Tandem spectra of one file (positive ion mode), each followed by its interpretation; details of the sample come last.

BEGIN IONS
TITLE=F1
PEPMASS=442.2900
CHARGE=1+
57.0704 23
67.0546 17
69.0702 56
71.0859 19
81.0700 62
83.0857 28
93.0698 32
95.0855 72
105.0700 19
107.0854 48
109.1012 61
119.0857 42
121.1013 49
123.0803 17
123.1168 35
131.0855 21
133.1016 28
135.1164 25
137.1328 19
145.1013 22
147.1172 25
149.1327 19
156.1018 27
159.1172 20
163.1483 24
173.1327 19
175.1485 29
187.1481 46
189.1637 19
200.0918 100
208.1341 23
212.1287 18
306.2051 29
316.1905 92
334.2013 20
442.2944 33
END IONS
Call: Ranked ion formulas (unconfirmed): C22H40N3O6+ 0.18. Small ions: 173.1327 C13H17+, 163.1483 C12H19+, 159.1172 C12H15+, 149.1327 C11H17+, 147.1172 C11H15+, 145.1013 C11H13+, 137.1328 C10H17+, 135.1164 C10H15+, 133.1016 C10H13+, 131.0855 C10H11+, 123.1168 C9H15+, 119.0857 C9H11+, 109.1012 C8H13+, 107.0854 C8H11+, 105.0700 C8H9+, 95.0855 C7H11+, 93.0698 C7H9+, 83.0857 C6H11+, 81.0700 C6H9+, 71.0859 C5H11+, 69.0702 C5H9+, 67.0546 C5H7+, 57.0704 C4H9+. RT 4.6 min.

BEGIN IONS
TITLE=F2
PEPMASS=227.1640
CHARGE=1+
55.0547 26 C4H7+
57.0340 11 C3H5O+
57.0704 15 C4H9+
67.0546 62 C5H7+
69.0703 65 C5H9+
71.0496 7 C4H7O+
79.0544 12 C6H7+
81.0700 100 C6H9+
83.0857 45 C6H11+
90.9769 58
91.0542 14 C7H7+
93.0699 62 C7H9+
95.0487 8 C6H7O+
95.0855 36 C7H11+
97.0649 11 C6H9O+
97.1012 30 C7H13+
107.0854 31 C8H11+
109.1012 15 C8H13+
111.0809 8 C7H11O+
117.0696 10 C9H9+
119.9752 11
121.1013 25
128.9509 11
131.0858 11 C10H11+ loss of C3H12O3
133.1012 25 C10H13+ loss of C3H10O3
135.1167 36 C10H15+ loss of C3H8O3
146.9619 7
149.1325 84 C11H17+ loss of C2H6O3
159.1165 51 C12H15+ loss of CH8O3
163.9405 26
163.9647 10
177.1272 8 C12H17O+ loss of CH6O2
181.9508 8
184.0242 7
186.1855 35
195.1381 28 C12H19O2+ loss of CH4O
END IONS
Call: C13H23O3+; most likely C13H22O3 as [M+H]+. No structure assigned. Class: Fatty Acyls. Estimated probability 0.75. RT 4.6 min.

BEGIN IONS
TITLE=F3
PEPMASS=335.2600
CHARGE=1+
57.0703 8 C4H9+
67.0546 10 C5H7+
69.0701 18 C5H9+
71.0858 9 C5H11+
79.0543 8 C6H7+
81.0700 19 C6H9+
83.0857 9 C6H11+
91.0542 8 C7H7+
93.0699 13 C7H9+
95.0490 6 C6H7O+
95.0858 20 C7H11+
97.0648 7 C6H9O+
99.0805 8 C6H11O+
105.0698 12 C8H9+
107.0854 14 C8H11+
109.0648 21 C7H9O+
109.1013 13 C8H13+
119.0857 14 C9H11+
121.1010 11
123.0802 9 C8H11O+
123.1167 7 C9H15+
131.0855 6 C10H11+
133.1012 14 C10H13+
135.1168 9 C10H15+
145.1013 9 C11H13+
147.1165 7 C11H15+
149.1324 6 C11H17+
159.1167 8 C12H15+
161.1326 7 C12H17+
163.1113 7 C11H15O+
165.1276 85 C11H17O+
177.1270 7 C12H17O+
279.1945 8 C17H27O3+ loss of C4H8
289.2521 10 C20H33O+ loss of CH2O2
317.2472 63 C21H33O2+ loss of H2O
335.2574 100 C21H35O3+ (precursor)
END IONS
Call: C21H35O3+; most likely C21H34O3 as [M+H]+. No structure assigned. Estimated probability 0.80. RT 4.6 min.

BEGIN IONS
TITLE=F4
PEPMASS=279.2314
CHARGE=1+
55.0547 8 C4H7+
57.0704 32 C4H9+
67.0546 49 C5H7+
69.0702 13 C5H9+
71.0858 26 C5H11+
79.0544 9 C6H7+
81.0701 83 C6H9+
83.0492 7 C5H7O+
83.0856 12 C6H11+
85.0649 8 C5H9O+
85.1013 10 C6H13+
91.0542 8 C7H7+
93.0699 13 C7H9+
95.0856 100 C7H11+
97.0648 8 C6H9O+
97.1012 8 C7H13+
99.0805 25 C6H11O+
105.0699 8 C8H9+
107.0856 11 C8H11+
109.1012 46 C8H13+
113.0961 11 C7H13O+
119.0855 7 C9H11+
121.1013 14
123.1169 17 C9H15+
131.0856 6 C10H11+
133.1013 9 C10H13+
135.1169 11 C10H15+
137.1325 6 C10H17+
147.1168 16 C11H15+
149.0235 95
149.1326 7 C11H17+
161.1327 6 C12H17+
165.1275 9 C11H17O+
243.2106 6 C18H27+ loss of 2 H2O
261.2209 8 C18H29O+ loss of H2O
279.2316 40 C18H31O2+ (precursor)
END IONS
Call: A weak lead: FA 18:2;O, C18H32O3, [M+H-H2O]+. Estimated probability 0.55. RT 4.6 min.

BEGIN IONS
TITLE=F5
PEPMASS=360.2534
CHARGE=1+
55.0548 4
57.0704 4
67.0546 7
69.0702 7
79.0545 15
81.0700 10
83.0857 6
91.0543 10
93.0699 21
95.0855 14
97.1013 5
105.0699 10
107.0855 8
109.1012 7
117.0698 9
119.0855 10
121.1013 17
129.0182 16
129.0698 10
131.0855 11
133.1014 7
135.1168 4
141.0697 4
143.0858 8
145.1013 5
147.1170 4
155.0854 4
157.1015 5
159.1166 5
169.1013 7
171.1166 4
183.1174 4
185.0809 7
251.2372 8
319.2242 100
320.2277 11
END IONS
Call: Ion formula C22H34NO3+; adduct and structure open. RT 4.7 min.

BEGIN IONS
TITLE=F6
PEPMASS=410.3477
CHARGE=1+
57.0704 24 C4H9+
67.0546 4 C5H7+
69.0703 10 C5H9+
71.0859 22 C5H11+
73.0651 4
81.0701 9 C6H9+
83.0859 5 C6H11+
85.1013 21 C6H13+
89.0598 100
93.0698 4 C7H9+
95.0491 6 C6H7O+
95.0857 9 C7H11+
97.1013 5 C7H13+
99.1170 3
107.0704 3
107.0858 5 C8H11+
109.1013 12 C8H13+
119.0854 4 C9H11+
121.1014 7
123.1167 4 C9H15+
131.0856 4
133.0860 58
135.1172 5 C10H15+
149.1328 4 C11H17+
151.0967 5 C6H15O4+
159.1172 3
163.1479 4 C12H19+
175.1487 3
177.1124 10
195.1225 3
239.1492 33 C10H23O6+
243.2320 4
341.2058 5
342.2104 5
375.2894 7
393.3205 17 C21H45O6+ loss of NH3
END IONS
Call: Tentatively 2-[2-[2-[2-(2-undecoxyethoxy)ethoxy]ethoxy]ethoxy]ethanol, CCCCCCCCCCCOCCOCCOCCOCCOCCO or a related isomer (C21H44O6, [M+NH4]+). Class: Organooxygen compounds. Estimated probability 0.54. RT 4.7 min.
Possible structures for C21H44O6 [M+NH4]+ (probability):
- 54% 2-[2-[2-[2-(2-undecoxyethoxy)ethoxy]ethoxy]ethoxy]ethanol, CCCCCCCCCCCOCCOCCOCCOCCOCCO
- 6% CC(C)CCCCCCCCOCCOCCOCCOCCOCCO
- 5% CCCCCCCC(C)CCOCCOCCOCCOCCOCCO
- 5% CCC(C)CCCCCCCOCCOCCOCCOCCOCCO
- 30% not listed

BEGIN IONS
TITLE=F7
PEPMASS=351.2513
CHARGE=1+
55.0547 6 C4H7+
57.0703 6 C4H9+
67.0545 13 C5H7+
69.0702 11 C5H9+
73.0650 21 C4H9O+
79.0545 7 C6H7+
81.0700 19 C6H9+
83.0856 8 C6H11+
89.0597 6
91.0543 6 C7H7+
93.0700 18 C7H9+
95.0856 20 C7H11+
105.0698 10 C8H9+
107.0856 16 C8H11+
109.1012 13 C8H13+
119.0855 10 C9H11+
121.1012 30
123.1167 11 C9H15+
131.0856 6 C10H11+
133.1010 8 C10H13+
135.1167 11 C10H15+
145.1011 6 C11H13+
147.1172 11 C11H15+
149.0961 34 C10H13O+
149.1326 6 C11H17+
151.1120 12 C10H15O+
153.1273 14 C10H17O+
163.1115 15 C11H15O+
165.0912 7 C10H13O2+
165.1275 6 C11H17O+
181.1225 22 C11H17O2+
227.2009 6 C14H27O2+
319.2264 100 C20H31O3+ loss of CH4O
320.2290 8
333.2798 10
351.2517 54 C21H35O4+ (precursor)
END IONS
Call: C21H35O4+; most likely C21H34O4 as [M+H]+. No structure assigned. Estimated probability 0.72. RT 4.7 min.

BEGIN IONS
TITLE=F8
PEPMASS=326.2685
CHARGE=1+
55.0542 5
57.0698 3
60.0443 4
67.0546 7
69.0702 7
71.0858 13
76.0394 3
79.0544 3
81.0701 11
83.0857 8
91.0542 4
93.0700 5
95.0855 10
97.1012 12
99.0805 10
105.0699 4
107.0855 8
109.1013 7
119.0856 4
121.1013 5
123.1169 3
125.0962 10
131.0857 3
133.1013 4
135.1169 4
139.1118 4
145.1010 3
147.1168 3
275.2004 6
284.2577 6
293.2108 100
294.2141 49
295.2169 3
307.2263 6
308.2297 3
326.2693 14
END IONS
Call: Ion formula C19H36NO3+; adduct and structure open. This scan alone may not settle the call. Much of the strong signal is not assigned to this ion. RT 4.7 min.

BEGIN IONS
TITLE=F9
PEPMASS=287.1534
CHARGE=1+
57.0704 1
62.0604 2
69.0702 2
76.0759 4
81.0700 3
83.0856 1
93.0699 2
95.0855 3
105.0700 2
107.0854 2
109.1011 2
119.0855 3
121.1013 2
123.1168 1
131.0857 1
135.1173 1
145.1015 2
147.1170 3
157.1016 1
159.1172 2
161.1327 1
168.0813 1
171.1167 1
173.1327 2
180.0808 100 C13H10N+
181.0886 67 C13H11N+•
182.0920 4
195.0918 4 C13H11N2+ loss of C7H8
201.1637 2
269.2234 1
287.1538 17 C20H19N2+ (precursor)
END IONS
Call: C20H19N2+; most likely C20H18N2 as [M+H]+. No structure assigned. Estimated probability 0.71. RT 4.7 min.

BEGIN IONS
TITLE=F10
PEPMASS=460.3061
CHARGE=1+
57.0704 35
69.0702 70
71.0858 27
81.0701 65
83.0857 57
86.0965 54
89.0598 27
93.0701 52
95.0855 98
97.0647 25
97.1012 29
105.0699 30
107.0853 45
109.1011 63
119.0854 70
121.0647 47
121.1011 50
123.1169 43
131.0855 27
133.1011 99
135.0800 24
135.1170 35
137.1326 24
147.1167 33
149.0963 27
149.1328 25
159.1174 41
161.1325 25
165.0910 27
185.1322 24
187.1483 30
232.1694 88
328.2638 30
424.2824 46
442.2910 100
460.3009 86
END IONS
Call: Mass differences fit C5H8O4 to 328.2638. Small ions: 161.1325 C12H17+, 159.1174 C12H15+, 149.1328 C11H17+, 147.1167 C11H15+, 137.1326 C10H17+, 135.1170 C10H15+, 133.1011 C10H13+, 131.0855 C10H11+, 123.1169 C9H15+, 119.0854 C9H11+, 109.1011 C8H13+, 107.0853 C8H11+, 105.0699 C8H9+, 97.1012 C7H13+, 95.0855 C7H11+, 93.0701 C7H9+, 89.0598 C4H9O2+, 86.0965 C5H12N+, 83.0857 C6H11+, 81.0701 C6H9+, 71.0858 C5H11+, 69.0702 C5H9+, 57.0704 C4H9+. RT 4.7 min.

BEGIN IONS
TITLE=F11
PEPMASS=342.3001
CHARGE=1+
55.0183 41 C3H3O+
55.0547 29 C4H7+
57.0704 11 C4H9+
67.0546 25 C5H7+
69.0703 26 C5H9+
79.0546 15 C6H7+
81.0700 50 C6H9+
83.0858 22 C6H11+
91.0542 11 C7H7+
93.0700 27 C7H9+
95.0856 38 C7H11+
97.0649 23 C6H9O+
97.1012 28 C7H13+
105.0700 14 C8H9+
107.0855 25 C8H11+
109.1012 37 C8H13+
119.0856 14 C9H11+
121.1012 19
123.1168 11 C9H15+
125.0962 100 C8H13O+
133.1012 23 C10H13+
135.0805 12 C9H11O+
135.1168 13 C10H15+
137.0961 16 C9H13O+
139.1118 11 C9H15O+
145.1013 11 C11H13+
149.0962 12 C10H13O+
151.1120 30 C10H15O+
167.1068 15 C10H15O2+
191.1429 12
251.2368 11 C17H31O+ loss of C3H9NO2
257.1893 13
275.1997 31
279.2314 29 C18H31O2+ loss of C2H9NO
293.2112 25
307.2296 13
END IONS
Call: C20H40NO3+; most likely C20H36O3 as [M+NH4]+. No structure assigned. Estimated probability 0.83. RT 4.7 min.

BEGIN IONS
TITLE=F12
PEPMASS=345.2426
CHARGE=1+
57.0704 22 C4H9+
67.0546 53 C5H7+
69.0702 55 C5H9+
71.0858 60 C5H11+
76.0394 22
79.0545 38 C6H7+
81.0701 71 C6H9+
83.0857 27 C6H11+
91.0543 55 C7H7+
93.0699 57 C7H9+
95.0856 64 C7H11+
97.0649 25 C6H9O+
97.1012 19 C7H13+
99.0804 28 C6H11O+
105.0699 34 C8H9+
107.0856 56 C8H11+
109.1013 49 C8H13+
117.0700 37 C9H9+
119.0854 42 C9H11+
121.1013 38
123.1168 22 C9H15+
129.0703 21 C10H9+
131.0856 42 C10H11+
133.1014 41 C10H13+
135.1167 19 C10H15+
143.0703 32 C7H11O3+
145.1013 28 C11H13+
147.1166 20 C11H15+
159.1165 22 C12H15+
161.1321 20 C12H17+
169.1010 23 C13H13+
171.1169 21 C13H15+
187.1481 19 C14H19+
253.2531 19
265.1796 32 C16H25O3+ loss of C6H8
345.2404 100 C22H33O3+ (precursor)
END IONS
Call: C22H33O3+; most likely C22H32O3 as [M+H]+. No structure assigned. This scan alone may not settle the call. Estimated probability 0.81. RT 4.8 min.

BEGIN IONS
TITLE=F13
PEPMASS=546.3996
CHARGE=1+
57.0703 17 C4H9+
59.0609 3
71.0858 38 C5H11+
81.0701 4 C6H9+
85.1013 25 C6H13+
87.0441 10 C4H7O2+
89.0598 100
91.0541 3
93.0700 6 C7H9+
95.0855 4 C7H11+
107.0704 3
107.0856 5 C8H11+
109.1014 3
119.0857 3
121.0648 33 C8H9O+
133.0860 69
134.0894 3
135.0802 3
135.1165 3
147.0805 12 C10H11O+
149.0961 7 C10H13O+
149.1327 3
163.1117 4 C11H15O+
165.0911 23 C10H13O2+
177.1124 19
191.1060 4
209.1170 11 C12H17O3+
211.1329 3
247.2053 23 C17H27O+
291.2314 30 C19H31O2+
292.2347 3
315.1815 4
335.2584 6
403.2326 18 C20H35O8+
447.3465 4 C28H47O4+ loss of CH9NO4
529.3745 14 C29H53O8+ loss of NH3
END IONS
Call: Tentatively CCCCCCCCCc1ccc(OCCOCCOCCOCCOCCOCCOCCO)cc1 or a related isomer (C29H52O8, [M+NH4]+). Class: Benzene and substituted derivatives. Estimated probability 0.52. RT 4.8 min.
Possible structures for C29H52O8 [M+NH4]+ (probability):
- 22% CCCCCCCCCc1ccc(OCCOCCOCCOCCOCCOCCOCCO)cc1
- 18% CCCCCCC(C)(C)c1ccc(OCCOCCOCCOCCOCCOCCOCCO)cc1
- 60% not listed

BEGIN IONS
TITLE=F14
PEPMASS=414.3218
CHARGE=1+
57.0704 24 C4H9+
67.0545 3
69.0703 5 C5H9+
71.0859 54 C5H11+
76.0395 4
81.0700 6 C6H9+
83.0857 3
85.1013 32 C6H13+
89.0598 64
91.0541 4
93.0699 11 C7H9+
95.0854 8 C7H11+
107.0855 3
109.1011 7 C8H13+
119.0856 6 C9H11+
121.0649 73 C8H9O+
121.1012 5
122.0683 3
123.1169 4 C9H15+
133.0861 28
133.1014 4
135.1167 4 C10H15+
147.0804 7 C10H11O+
147.1169 3
149.1322 3
159.1169 4
161.1324 3
165.0911 47 C10H13O2+
177.1123 6
183.1024 5 C10H15O3+
209.1170 11 C12H17O3+
247.2057 6
271.1538 100 C14H23O5+
272.1575 8
291.2315 5
397.2998 6
END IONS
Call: Tentatively nonoxynol 4, CCCCCCCCCc1ccc(OCCOCCOCCOCCO)cc1 or a related isomer (C23H40O5, [M+NH4]+). Estimated probability 0.51. RT 4.8 min.
Possible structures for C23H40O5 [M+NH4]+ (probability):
- 30% CCCCCCC(C)(C)c1ccc(OCCOCCOCCOCCO)cc1
- 19% nonoxynol 4, CCCCCCCCCc1ccc(OCCOCCOCCOCCO)cc1
- 51% not listed

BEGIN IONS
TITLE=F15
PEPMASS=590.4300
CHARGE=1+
57.0704 14 C4H9+
59.0609 5
69.0339 17 C4H5O+
69.0704 7 C5H9+
71.0858 34 C5H11+
81.0700 17 C6H9+
83.0493 45 C5H7O+
85.1014 17 C6H13+
87.0444 8 C4H7O2+
89.0598 100
93.0700 15 C7H9+
95.0490 6 C6H7O+
95.0859 9 C7H11+
101.0594 5 C5H9O2+
101.0709 7
105.0701 15 C8H9+
107.0856 18 C8H11+
109.0648 8 C7H9O+
109.1014 15 C8H13+
119.0857 15 C9H11+
121.0650 32 C8H9O+
121.1015 14
133.0860 65
135.0806 19 C9H11O+
135.1169 6 C10H15+
145.1018 7 C11H13+
147.0806 6 C10H11O+
149.0964 22 C10H13O+
159.1168 5 C12H15+
165.0916 15 C10H13O2+
177.1123 17
191.1064 7 C12H15O2+
247.2052 9 C17H27O+
291.2309 32 C19H31O2+
447.3489 6 C28H47O4+
573.3987 6 C31H57O9+ loss of NH3
END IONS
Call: Tentatively CCCCCCCCCc1ccc(OCCOCCOCCOCCOCCOCCOCCOCCO)cc1 (C31H56O9, [M+NH4]+). This scan alone may not settle the call. Estimated probability 0.63. RT 4.8 min.
Possible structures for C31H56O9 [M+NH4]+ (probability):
- 63% CCCCCCCCCc1ccc(OCCOCCOCCOCCOCCOCCOCCOCCO)cc1
- 37% not listed

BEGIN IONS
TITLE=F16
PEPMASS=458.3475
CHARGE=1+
57.0704 24 C4H9+
69.0702 7 C5H9+
71.0858 53 C5H11+
81.0701 6 C6H9+
83.0856 5 C6H11+
85.1013 29 C6H13+
87.0442 5 C4H7O2+
89.0598 100
93.0699 12 C7H9+
95.0856 7 C7H11+
105.0698 3
107.0856 6 C8H11+
109.1013 6 C8H13+
119.0856 6 C9H11+
121.0648 77 C8H9O+
121.1013 7
123.1169 3
133.0860 68
135.0806 4
135.1170 4 C10H15+
147.0805 10 C10H11O+
147.1168 3
149.0967 4
149.1324 3
165.0912 54 C10H13O2+
177.1124 9
189.1638 3
209.1173 20 C12H17O3+
227.1276 6 C12H19O4+
247.2056 20 C17H27O+
271.1542 4 C14H23O5+
291.2316 18
315.1801 93 C16H27O6+
316.1841 5
441.3215 21 C25H45O6+ loss of NH3
447.3479 6
END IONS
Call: Tentatively CCCCCCCCCc1ccc(OCCOCCOCCOCCOCCO)cc1 or a related isomer (C25H44O6, [M+NH4]+). Class: Benzene and substituted derivatives. Estimated probability 0.51. RT 4.8 min.
Possible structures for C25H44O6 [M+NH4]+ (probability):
- 28% CCCCCCC(C)(C)c1ccc(OCCOCCOCCOCCOCCO)cc1
- 14% CCCCCCCCCc1ccc(OCCOCCOCCOCCOCCO)cc1
- 58% not listed

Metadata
Source given for the study: environmental samples
Acquired on: Q Exactive
Study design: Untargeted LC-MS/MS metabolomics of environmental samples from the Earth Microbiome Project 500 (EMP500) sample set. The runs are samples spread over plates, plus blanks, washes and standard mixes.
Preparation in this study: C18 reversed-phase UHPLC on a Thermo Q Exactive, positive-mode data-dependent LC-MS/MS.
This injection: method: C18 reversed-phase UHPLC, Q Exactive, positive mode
Title: EMP 500 Metabolomics
Keywords: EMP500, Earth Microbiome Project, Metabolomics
